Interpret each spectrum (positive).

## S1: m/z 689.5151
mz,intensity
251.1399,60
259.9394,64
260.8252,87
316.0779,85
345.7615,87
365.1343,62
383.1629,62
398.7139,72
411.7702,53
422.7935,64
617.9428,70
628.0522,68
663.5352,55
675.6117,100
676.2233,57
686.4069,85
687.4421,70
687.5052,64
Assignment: Best ion formula, uncertain: C36H74NaO10+. Another ion of the same compound would help confirm this. Some main peaks are unassigned, so the spectrum may be mixed. Observed at 6.0 min.

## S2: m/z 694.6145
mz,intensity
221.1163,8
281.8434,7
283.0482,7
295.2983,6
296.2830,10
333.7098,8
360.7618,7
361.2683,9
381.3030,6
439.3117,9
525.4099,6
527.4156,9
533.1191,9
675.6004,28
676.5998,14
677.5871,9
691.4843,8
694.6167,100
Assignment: Mass differences fit NH3 to 677.5871, H2O to 676.5998. Observed at 5.6 min.

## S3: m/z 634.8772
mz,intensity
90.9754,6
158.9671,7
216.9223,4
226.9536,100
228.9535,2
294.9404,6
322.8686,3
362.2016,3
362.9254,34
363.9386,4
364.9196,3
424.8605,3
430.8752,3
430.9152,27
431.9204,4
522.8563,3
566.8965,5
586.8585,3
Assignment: Reads as inorganic or metal-containing ion. Observed at 0.2 min.

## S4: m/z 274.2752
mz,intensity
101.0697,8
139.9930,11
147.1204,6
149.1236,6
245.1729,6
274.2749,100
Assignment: Best ion formula, uncertain: C16H36NO2+. Observed at 5.8 min.

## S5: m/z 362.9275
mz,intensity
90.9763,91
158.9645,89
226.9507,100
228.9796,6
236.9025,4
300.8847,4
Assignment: Reads as inorganic or metal-containing ion. Observed at 0.2 min.

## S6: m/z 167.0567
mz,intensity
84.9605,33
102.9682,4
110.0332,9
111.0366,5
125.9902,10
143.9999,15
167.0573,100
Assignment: Best ion formula, uncertain: C6H7N4O2+. Observed at 0.8 min.

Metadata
Sample origin: Homo sapiens
Instrument: maXis
Run type: standard
Title: DrugMetabolism
Tags: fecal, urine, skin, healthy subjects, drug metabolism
